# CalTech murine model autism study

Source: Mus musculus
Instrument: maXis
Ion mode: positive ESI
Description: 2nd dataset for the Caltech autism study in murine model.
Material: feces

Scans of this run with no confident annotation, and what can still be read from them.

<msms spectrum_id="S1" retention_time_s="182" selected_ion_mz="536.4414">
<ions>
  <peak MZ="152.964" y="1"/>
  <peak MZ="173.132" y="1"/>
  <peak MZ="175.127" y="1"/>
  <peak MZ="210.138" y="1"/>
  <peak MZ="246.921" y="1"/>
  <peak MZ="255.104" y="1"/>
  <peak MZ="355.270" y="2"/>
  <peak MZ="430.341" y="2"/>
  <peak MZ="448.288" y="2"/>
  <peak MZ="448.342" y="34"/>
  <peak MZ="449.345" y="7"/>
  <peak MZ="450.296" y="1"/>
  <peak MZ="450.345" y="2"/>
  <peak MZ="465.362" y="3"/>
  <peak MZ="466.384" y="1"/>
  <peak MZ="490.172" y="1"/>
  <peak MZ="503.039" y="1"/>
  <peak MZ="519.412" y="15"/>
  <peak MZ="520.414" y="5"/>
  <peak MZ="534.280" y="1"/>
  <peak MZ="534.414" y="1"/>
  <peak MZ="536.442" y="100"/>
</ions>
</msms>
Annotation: Likely formula C31H57N3O4 ([M+H]+, ion C31H58N3O4+). Estimated probability 0.84.
Assigned peaks: m/z 448.342 C27H46NO4+ (loss of C4H12N2) | m/z 519.412 C31H55N2O4+ (loss of NH3) | m/z 536.442 C31H58N3O4+ (precursor)
Ranked candidates for C31H57N3O4 [M+H]+: 13% CC(CCC(=O)NCCCNCCCCN)C1CCC2C3C(O)C(O)C4CC(O)CCC4(C)C3CCC12C (in silico) | 3% Spermidine-CA, CC(CCC(=O)NCCCNCCCCN)C1CCC2C3C(O)CC4CC(O)CCC4(C)C3CC(O)C12C (in silico) | 84% something else

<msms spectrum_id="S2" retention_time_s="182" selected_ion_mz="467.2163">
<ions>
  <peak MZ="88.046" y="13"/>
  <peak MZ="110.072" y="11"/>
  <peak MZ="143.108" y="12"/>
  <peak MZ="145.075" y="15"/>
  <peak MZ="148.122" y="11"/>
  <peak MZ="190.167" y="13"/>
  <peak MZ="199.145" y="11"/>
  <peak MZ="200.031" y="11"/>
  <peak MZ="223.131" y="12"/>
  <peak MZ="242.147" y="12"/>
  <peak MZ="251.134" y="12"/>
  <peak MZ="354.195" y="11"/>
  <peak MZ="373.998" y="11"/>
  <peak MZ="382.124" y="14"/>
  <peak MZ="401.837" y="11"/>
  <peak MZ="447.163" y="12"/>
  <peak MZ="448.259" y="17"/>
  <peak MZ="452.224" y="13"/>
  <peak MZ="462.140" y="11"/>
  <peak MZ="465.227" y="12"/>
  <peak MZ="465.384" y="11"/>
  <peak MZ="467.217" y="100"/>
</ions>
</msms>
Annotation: Best ion formula, uncertain: C24H32N2NaO6+. This ion alone may not settle the call.

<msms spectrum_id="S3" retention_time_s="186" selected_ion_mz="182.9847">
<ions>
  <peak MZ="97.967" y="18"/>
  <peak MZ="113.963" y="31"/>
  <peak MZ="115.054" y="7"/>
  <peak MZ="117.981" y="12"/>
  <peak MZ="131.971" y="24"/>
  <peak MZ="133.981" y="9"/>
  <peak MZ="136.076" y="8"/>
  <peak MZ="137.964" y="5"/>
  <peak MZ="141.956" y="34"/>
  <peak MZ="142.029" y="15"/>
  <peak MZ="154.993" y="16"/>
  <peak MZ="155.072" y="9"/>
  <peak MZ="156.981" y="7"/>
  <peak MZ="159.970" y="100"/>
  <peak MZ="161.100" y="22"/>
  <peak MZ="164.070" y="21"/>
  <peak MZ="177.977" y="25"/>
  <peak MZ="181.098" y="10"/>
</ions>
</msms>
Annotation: Likely inorganic or metal-containing ion. Estimated probability 0.80.

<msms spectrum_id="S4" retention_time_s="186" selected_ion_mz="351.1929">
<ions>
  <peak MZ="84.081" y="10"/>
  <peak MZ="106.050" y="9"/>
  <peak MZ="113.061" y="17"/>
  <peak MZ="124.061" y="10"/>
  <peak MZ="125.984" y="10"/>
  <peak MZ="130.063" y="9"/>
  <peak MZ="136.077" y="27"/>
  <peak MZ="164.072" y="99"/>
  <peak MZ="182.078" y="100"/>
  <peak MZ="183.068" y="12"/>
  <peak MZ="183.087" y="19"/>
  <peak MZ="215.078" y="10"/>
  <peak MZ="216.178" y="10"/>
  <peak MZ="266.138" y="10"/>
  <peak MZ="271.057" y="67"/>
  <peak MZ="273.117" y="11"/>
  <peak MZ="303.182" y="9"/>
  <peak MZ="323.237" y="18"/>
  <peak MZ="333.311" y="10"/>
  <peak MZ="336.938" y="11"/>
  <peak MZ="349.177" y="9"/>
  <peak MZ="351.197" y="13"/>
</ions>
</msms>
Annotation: Best ion formula, uncertain: C18H27N2O5+. A better scan would help confirm this. Much of the strong signal is not assigned to this ion.

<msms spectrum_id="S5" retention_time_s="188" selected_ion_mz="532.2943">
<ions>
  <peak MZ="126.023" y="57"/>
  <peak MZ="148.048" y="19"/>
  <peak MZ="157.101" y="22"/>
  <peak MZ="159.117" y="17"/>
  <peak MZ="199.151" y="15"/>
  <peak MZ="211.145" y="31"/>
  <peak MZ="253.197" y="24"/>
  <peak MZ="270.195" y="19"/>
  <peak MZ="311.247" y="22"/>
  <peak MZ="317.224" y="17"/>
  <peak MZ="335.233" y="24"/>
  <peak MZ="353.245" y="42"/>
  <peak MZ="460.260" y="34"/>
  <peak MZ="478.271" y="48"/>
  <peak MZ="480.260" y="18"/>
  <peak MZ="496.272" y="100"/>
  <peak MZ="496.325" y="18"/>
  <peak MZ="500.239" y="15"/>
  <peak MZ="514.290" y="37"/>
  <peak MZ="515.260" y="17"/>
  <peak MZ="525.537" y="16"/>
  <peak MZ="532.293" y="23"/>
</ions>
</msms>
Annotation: Best ion formula, uncertain: C26H46NO8S+.

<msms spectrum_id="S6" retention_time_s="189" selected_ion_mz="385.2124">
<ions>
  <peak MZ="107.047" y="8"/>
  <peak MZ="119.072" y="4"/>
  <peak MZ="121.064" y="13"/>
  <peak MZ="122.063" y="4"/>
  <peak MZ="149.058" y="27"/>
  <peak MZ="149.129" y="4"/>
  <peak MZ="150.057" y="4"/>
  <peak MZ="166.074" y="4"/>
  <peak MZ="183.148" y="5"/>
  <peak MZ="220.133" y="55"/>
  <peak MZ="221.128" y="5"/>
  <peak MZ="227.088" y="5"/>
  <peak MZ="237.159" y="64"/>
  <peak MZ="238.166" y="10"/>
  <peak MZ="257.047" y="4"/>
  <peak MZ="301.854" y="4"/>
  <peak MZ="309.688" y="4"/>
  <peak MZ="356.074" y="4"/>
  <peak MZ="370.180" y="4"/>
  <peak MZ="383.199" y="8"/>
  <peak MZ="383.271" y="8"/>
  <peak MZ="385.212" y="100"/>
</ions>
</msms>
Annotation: Best ion formula, uncertain: C22H29N2O4+. Estimated probability 0.83.
Assigned peaks: m/z 121.064 C8H9O+ | m/z 149.058 C9H9O2+ | m/z 149.129 C6H17N2O2+ | m/z 183.148 C10H19N2O+ | m/z 220.133 C13H18NO2+ (loss of C9H11NO2) | m/z 221.128 C12H17N2O2+ (loss of C10H12O2) | m/z 237.159 C13H21N2O2+ (loss of C9H8O2) | m/z 385.212 C22H29N2O4+ (precursor)

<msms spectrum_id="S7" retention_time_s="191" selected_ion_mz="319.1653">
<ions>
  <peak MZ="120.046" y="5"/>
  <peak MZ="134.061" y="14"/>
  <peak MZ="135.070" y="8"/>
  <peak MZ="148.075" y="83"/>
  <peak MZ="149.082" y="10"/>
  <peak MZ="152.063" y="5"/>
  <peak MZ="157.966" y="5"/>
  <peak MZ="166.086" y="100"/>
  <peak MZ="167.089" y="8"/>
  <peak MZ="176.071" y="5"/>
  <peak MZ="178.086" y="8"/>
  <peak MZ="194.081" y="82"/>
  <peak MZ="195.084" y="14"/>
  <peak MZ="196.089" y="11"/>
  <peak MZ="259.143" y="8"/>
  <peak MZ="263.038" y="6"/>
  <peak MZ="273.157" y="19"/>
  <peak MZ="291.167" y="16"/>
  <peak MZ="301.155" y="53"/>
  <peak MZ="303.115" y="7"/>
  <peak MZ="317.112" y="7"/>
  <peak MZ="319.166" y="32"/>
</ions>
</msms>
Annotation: Likely formula C17H22N2O4 ([M+H]+, ion C17H23N2O4+). Estimated probability 0.89.
Assigned peaks: m/z 148.075 C9H10NO+ (loss of C8H13NO3) | m/z 166.086 C9H12NO2+ (loss of C8H11NO2) | m/z 176.071 C10H10NO2+ (loss of C7H13NO2) | m/z 178.086 C10H12NO2+ (loss of C7H11NO2) | m/z 194.081 C10H12NO3+ (loss of C7H11NO) | m/z 259.143 C15H19N2O2+ (loss of C2H4O2) | m/z 301.155 C17H21N2O3+ (loss of H2O) | m/z 319.166 C17H23N2O4+ (precursor)

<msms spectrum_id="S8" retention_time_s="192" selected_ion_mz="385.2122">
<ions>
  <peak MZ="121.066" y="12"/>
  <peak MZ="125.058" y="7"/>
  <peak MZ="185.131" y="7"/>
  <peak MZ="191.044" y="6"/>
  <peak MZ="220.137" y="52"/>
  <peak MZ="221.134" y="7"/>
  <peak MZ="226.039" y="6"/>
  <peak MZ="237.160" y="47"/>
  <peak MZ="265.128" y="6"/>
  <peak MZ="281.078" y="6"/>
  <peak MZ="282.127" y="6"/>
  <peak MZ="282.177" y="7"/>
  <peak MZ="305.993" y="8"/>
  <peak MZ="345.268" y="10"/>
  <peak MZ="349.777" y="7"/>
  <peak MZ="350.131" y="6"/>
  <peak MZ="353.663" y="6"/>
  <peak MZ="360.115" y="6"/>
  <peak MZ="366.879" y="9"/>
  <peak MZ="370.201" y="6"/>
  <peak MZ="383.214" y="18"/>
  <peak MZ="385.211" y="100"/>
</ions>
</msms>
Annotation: Best ion formula, uncertain: C22H29N2O4+.

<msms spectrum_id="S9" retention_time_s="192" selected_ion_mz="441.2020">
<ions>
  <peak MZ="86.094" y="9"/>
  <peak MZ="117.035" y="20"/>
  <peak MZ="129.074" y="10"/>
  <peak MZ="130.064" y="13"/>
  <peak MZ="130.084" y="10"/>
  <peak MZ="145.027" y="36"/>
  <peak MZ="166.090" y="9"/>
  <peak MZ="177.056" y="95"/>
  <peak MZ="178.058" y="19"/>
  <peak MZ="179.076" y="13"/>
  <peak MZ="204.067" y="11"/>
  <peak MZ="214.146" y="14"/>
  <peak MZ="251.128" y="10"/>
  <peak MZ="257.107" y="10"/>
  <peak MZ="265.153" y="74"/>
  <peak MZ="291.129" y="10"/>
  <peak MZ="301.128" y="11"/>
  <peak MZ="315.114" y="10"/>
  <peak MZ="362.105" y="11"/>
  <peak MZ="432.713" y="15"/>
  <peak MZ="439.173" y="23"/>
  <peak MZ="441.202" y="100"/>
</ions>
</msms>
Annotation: [M+H]+ of C24H28N2O6; probably Diferuloyl putrescine, COc1cc(C=CC(=O)NCCCCNC(=O)C=Cc2ccc(O)c(OC)c2)ccc1O or a near isomer. Likely class: Cinnamic acids and derivatives. Estimated probability 0.82.
Assigned peaks: m/z 117.035 C8H5O+ | m/z 130.064 C9H8N+ | m/z 145.027 C9H5O2+ | m/z 177.056 C10H9O3+ | m/z 251.128 C14H19O4+ (loss of C10H10N2O2) | m/z 265.153 C14H21N2O3+ (loss of C10H8O3) | m/z 441.202 C24H29N2O6+ (precursor)
Ranked candidates for C24H28N2O6 [M+H]+: 44% Diferuloyl putrescine, COc1cc(C=CC(=O)NCCCCNC(=O)C=Cc2ccc(O)c(OC)c2)ccc1O | 16% COc1cc(C=CC(=O)N(CCCCN)C(=O)C=Cc2ccc(O)c(OC)c2)ccc1O | 40% something else

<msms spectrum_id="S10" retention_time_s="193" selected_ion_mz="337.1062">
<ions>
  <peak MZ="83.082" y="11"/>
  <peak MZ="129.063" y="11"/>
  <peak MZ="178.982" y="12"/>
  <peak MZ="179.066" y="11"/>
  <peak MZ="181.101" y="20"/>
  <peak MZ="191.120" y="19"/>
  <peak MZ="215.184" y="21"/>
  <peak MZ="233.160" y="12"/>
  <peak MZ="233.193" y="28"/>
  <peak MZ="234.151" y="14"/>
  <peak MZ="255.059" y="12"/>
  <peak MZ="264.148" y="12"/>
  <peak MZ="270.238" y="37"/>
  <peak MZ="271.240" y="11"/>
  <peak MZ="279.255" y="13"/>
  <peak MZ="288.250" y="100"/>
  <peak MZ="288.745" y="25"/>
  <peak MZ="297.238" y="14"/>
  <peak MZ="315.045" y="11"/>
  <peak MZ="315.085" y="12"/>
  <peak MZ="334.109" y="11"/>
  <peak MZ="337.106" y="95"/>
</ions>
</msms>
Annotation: Best ion formula, uncertain: C18H18NaO5+. This ion alone may not settle the call. Much of the strong signal is not assigned to this ion.

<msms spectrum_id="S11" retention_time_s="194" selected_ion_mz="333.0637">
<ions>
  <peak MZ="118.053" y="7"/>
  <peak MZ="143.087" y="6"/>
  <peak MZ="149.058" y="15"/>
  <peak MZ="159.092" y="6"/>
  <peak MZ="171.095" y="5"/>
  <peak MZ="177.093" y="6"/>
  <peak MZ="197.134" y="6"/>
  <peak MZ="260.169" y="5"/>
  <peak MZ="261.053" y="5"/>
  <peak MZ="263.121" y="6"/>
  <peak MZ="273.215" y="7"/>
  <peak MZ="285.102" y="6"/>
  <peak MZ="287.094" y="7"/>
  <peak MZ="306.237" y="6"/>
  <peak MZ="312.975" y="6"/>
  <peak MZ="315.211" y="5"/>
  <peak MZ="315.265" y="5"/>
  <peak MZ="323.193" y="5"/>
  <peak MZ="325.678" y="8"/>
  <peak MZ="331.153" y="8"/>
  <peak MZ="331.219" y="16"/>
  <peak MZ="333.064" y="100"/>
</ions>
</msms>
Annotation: Best ion formula, uncertain: C12H14N4NaO4S+. This ion alone may not settle the call.

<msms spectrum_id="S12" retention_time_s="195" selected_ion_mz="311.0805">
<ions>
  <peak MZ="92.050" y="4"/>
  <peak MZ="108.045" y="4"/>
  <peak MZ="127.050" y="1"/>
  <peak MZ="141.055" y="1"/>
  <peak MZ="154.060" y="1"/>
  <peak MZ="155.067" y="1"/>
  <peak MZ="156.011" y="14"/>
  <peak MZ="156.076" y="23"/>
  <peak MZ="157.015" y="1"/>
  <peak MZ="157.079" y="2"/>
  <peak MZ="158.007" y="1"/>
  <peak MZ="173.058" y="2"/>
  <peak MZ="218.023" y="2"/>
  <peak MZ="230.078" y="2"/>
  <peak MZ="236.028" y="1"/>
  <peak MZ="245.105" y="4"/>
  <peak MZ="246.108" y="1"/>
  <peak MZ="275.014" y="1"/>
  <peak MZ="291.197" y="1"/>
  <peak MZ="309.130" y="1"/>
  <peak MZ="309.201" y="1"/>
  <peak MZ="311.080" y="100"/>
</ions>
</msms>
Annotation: [M+H]+ of C12H14N4O4S, probably Sulfadimethoxine, COc1cc(NS(=O)(=O)c2ccc(N)cc2)nc(OC)n1. Likely class: Benzene and substituted derivatives. Estimated probability 0.78.
Assigned peaks: m/z 92.050 C6H6N+ | m/z 108.045 C6H6NO+ | m/z 141.055 C7H9O3+ (loss of C5H6N4OS) | m/z 154.060 C6H8N3O2+ (loss of C6H7NO2S) | m/z 156.011 C6H6NO2S+ (loss of C6H9N3O2) | m/z 156.076 C6H10N3O2+ (loss of C6H5NO2S) | m/z 218.023 C6H8N3O4S+ (loss of C6H7N) | m/z 311.080 C12H15N4O4S+ (precursor)
Ranked candidates for C12H14N4O4S [M+H]+: 78% Sulfadimethoxine, COc1cc(NS(=O)(=O)c2ccc(N)cc2)nc(OC)n1 | 9% sulphamoprine, COc1cc(OC)nc(NS(=O)(=O)c2ccc(N)cc2)n1 | 5% Sulfadoxine, COc1ncnc(NS(=O)(=O)c2ccc(N)cc2)c1OC | 8% something else

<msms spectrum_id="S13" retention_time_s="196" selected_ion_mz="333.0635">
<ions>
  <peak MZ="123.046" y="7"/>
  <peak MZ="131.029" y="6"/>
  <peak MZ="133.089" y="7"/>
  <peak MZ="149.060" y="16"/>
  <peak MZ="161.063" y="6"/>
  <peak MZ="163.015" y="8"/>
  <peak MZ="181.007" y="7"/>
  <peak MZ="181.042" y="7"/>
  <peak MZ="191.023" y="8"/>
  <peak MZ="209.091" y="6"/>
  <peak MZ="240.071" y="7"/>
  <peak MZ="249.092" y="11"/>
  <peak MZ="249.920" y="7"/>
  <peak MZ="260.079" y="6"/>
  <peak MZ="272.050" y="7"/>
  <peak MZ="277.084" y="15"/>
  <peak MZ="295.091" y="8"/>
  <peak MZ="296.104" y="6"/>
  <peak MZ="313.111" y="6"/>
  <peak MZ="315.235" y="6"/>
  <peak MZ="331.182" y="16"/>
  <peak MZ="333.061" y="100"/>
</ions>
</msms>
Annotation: Composition C12H14N4NaO4S+; not identified further. This ion alone may not settle the call.

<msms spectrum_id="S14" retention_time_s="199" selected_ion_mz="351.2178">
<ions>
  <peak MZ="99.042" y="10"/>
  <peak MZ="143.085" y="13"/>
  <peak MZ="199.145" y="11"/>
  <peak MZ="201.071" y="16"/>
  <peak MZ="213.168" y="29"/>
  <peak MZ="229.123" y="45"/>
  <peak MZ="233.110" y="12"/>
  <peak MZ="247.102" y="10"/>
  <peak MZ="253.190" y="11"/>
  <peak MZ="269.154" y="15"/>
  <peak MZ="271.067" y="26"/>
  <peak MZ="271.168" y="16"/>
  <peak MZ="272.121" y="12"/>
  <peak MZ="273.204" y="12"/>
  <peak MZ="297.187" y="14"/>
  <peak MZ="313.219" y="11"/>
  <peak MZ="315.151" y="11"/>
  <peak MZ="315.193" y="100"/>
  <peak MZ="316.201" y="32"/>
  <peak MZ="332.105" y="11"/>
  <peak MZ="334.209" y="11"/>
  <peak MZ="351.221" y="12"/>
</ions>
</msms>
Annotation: Likely formula C20H30O5 ([M+H]+, ion C20H31O5+).

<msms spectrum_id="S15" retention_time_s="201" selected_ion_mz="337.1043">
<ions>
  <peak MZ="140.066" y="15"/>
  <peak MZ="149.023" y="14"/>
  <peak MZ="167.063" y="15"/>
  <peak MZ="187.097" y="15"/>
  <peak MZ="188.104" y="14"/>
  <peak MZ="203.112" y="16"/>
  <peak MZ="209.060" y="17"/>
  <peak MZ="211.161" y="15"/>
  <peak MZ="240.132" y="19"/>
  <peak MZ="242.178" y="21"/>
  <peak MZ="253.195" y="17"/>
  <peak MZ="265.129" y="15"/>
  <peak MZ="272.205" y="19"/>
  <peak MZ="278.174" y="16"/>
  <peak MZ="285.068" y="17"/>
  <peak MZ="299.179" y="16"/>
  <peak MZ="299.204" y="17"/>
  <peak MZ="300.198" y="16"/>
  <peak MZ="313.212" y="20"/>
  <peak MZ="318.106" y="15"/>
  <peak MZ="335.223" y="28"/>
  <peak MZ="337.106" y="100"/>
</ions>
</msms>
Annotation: Best ion formula, uncertain: C18H18NaO5+. This ion alone may not settle the call. Much of the strong signal is not assigned to this ion.

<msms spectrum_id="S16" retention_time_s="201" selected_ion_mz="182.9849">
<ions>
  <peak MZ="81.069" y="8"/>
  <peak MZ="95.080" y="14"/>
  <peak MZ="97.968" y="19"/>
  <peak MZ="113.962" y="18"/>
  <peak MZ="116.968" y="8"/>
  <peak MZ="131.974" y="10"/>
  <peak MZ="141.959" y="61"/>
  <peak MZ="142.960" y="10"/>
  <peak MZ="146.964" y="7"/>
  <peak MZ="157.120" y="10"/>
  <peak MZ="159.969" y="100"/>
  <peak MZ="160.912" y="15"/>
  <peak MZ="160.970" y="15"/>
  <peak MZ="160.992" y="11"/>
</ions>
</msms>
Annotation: Likely inorganic or metal-containing ion. Estimated probability 0.80.

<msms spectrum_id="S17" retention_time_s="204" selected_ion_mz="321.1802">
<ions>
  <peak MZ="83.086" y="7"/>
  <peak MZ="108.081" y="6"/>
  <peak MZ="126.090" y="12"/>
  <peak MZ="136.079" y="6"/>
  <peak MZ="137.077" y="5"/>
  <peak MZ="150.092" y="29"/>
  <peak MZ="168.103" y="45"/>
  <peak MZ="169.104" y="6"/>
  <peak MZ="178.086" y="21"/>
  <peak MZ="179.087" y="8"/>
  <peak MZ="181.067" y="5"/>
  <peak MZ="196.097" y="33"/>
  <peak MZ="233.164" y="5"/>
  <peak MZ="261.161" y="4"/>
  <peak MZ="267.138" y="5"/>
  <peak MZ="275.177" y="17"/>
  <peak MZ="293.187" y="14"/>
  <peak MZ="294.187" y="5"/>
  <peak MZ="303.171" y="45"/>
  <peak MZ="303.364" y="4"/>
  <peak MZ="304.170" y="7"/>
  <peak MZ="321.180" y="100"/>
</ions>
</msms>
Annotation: Likely formula C17H24N2O4 ([M+H]+, ion C17H25N2O4+). Estimated probability 0.87.
Assigned peaks: m/z 83.086 C6H11+ | m/z 108.081 C7H10N+ | m/z 150.092 C9H12NO+ (loss of C8H13NO3) | m/z 178.086 C10H12NO2+ (loss of C7H13NO2) | m/z 196.097 C10H14NO3+ (loss of C7H11NO) | m/z 233.164 C14H21N2O+ (loss of C3H4O3) | m/z 261.161 C15H21N2O2+ (loss of C2H4O2) | m/z 275.177 C16H23N2O2+ (loss of CH2O2) | m/z 293.187 C16H25N2O3+ (loss of CO) | m/z 303.171 C17H23N2O3+ (loss of H2O) | m/z 321.180 C17H25N2O4+ (precursor)

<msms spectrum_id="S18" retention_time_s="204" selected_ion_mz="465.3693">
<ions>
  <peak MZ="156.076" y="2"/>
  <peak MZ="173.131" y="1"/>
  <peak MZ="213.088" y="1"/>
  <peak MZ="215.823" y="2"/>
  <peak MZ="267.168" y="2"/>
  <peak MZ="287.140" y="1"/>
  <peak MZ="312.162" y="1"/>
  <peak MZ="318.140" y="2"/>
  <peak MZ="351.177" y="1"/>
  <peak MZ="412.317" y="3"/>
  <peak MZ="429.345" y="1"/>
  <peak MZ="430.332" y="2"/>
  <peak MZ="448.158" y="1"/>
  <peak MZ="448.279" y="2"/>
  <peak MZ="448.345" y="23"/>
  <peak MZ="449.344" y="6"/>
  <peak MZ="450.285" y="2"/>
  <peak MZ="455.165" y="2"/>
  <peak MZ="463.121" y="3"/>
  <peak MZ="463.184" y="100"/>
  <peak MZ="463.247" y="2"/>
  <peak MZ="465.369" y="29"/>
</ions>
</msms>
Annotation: Best ion formula, uncertain: C27H49N2O4+. A better scan would help confirm this. Much of the strong signal is not assigned to this ion.

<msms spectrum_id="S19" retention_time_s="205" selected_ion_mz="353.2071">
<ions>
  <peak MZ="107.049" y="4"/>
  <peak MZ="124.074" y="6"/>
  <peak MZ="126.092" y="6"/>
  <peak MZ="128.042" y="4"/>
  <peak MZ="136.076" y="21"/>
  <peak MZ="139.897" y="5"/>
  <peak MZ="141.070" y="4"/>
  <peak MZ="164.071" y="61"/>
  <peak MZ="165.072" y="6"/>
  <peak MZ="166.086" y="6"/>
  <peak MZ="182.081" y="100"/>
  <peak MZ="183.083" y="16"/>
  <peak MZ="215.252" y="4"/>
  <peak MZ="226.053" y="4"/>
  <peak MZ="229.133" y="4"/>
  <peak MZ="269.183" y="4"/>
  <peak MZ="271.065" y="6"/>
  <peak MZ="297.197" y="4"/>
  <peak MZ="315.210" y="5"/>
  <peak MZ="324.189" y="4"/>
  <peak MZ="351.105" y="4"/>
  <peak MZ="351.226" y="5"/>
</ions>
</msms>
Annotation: Best ion formula, uncertain: C18H29N2O5+. Estimated probability 0.71.
Assigned peaks: m/z 107.049 C7H7O+ | m/z 124.074 C7H10NO+ | m/z 126.092 C7H12NO+ | m/z 136.076 C8H10NO+ | m/z 164.071 C9H10NO2+ (loss of C9H19NO3) | m/z 166.086 C9H12NO2+ (loss of C9H17NO3) | m/z 182.081 C9H12NO3+ (loss of C9H17NO2)

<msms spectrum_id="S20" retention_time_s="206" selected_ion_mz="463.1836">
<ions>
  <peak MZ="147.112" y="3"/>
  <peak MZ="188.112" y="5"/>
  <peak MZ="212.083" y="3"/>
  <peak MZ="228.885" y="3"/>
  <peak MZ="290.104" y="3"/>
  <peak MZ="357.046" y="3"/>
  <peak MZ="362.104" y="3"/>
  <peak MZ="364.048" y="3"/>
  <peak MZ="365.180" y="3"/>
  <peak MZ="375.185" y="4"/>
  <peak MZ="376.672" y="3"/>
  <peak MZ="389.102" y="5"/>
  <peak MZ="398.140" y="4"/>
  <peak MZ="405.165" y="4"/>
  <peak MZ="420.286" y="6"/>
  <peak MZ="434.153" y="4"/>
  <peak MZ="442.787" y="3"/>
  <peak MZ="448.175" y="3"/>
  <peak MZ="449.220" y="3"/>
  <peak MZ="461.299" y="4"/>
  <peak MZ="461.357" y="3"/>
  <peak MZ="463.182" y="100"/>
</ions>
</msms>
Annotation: Composition C24H28N2NaO6+; not identified further. This ion alone may not settle the call.

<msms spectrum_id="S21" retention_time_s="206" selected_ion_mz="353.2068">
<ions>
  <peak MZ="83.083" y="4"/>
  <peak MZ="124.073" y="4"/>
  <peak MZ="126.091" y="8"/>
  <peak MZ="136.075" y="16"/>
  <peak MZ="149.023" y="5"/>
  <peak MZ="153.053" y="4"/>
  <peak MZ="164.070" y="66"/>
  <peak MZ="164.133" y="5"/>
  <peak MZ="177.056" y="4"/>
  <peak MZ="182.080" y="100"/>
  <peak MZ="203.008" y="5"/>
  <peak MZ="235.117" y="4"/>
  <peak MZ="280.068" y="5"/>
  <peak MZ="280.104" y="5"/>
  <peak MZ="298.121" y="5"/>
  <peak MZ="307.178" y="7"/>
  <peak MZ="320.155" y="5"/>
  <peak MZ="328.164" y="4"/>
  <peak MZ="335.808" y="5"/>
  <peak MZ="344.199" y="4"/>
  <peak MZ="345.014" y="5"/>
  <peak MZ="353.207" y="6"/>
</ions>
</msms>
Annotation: Best ion formula, uncertain: C18H29N2O5+. Estimated probability 0.71.
Assigned peaks: m/z 126.091 C7H12NO+ | m/z 136.075 C8H10NO+ | m/z 149.023 C8H5O3+ | m/z 153.053 C8H9O3+ | m/z 164.070 C9H10NO2+ (loss of C9H19NO3) | m/z 182.080 C9H12NO3+ (loss of C9H17NO2) | m/z 353.207 C18H29N2O5+ (precursor)

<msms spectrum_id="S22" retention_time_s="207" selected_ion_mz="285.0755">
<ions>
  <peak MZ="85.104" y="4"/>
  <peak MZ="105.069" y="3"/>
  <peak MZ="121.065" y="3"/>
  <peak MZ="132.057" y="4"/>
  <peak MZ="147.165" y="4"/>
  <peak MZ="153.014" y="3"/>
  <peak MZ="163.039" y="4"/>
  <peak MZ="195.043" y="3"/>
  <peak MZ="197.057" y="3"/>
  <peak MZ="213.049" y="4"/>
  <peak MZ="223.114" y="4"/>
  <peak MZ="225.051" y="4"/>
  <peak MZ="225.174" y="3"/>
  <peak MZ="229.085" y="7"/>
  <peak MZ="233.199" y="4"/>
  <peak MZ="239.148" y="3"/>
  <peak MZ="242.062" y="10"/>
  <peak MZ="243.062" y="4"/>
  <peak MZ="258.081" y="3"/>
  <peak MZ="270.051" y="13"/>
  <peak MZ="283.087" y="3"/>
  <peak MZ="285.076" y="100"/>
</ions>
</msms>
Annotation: Likely formula C16H12O5 ([M+H]+, ion C16H13O5+).
